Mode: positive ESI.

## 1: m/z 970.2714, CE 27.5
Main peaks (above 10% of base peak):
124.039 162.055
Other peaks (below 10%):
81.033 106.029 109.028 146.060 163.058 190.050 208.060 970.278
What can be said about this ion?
Small ions: 124.039 C6H6NO2+, 109.028 C6H5O2+, 81.033 C5H5O+. No confident formula. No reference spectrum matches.

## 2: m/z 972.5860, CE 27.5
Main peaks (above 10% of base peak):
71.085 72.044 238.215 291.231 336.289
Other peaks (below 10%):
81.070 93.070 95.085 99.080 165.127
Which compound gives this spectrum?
Small ions: 165.127 C11H17O+, 99.080 C6H11O+, 95.085 C7H11+, 93.070 C7H9+, 81.070 C6H9+, 72.044 C3H6NO+, 71.085 C5H11+. No confident formula. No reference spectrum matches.

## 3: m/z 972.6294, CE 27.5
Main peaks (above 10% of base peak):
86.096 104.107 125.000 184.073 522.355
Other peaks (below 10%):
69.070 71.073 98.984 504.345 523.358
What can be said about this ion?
Small ions: 104.107 C5H14NO+, 86.096 C5H12N+. No confident formula. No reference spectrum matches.

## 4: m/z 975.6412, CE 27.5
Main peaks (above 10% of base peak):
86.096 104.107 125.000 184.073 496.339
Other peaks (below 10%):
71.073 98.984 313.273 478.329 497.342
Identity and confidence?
Small ions: 104.107 C5H14NO+, 86.096 C5H12N+. No confident formula. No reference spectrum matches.

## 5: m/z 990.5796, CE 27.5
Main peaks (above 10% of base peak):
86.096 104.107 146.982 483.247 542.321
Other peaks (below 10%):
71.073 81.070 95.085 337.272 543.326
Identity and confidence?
Small ions: 104.107 C5H14NO+, 86.096 C5H12N+, 81.070 C6H9+. No confident formula. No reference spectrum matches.

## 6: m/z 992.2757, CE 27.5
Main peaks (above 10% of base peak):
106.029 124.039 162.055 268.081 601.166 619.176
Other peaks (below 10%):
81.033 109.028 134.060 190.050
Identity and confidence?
Small ions: 124.039 C6H6NO2+, 109.028 C6H5O2+, 81.033 C5H5O+. No confident formula. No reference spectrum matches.

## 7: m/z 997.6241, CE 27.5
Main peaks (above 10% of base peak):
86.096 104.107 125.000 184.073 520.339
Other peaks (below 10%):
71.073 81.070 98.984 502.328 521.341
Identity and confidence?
Small ions: 104.107 C5H14NO+, 86.096 C5H12N+. No confident formula. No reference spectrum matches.

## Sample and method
Species named by the depositors: Zea mays
Instrument: Q Exactive
Title: Reference metabolome of Zea mays, several tissues, redundant spectra removed
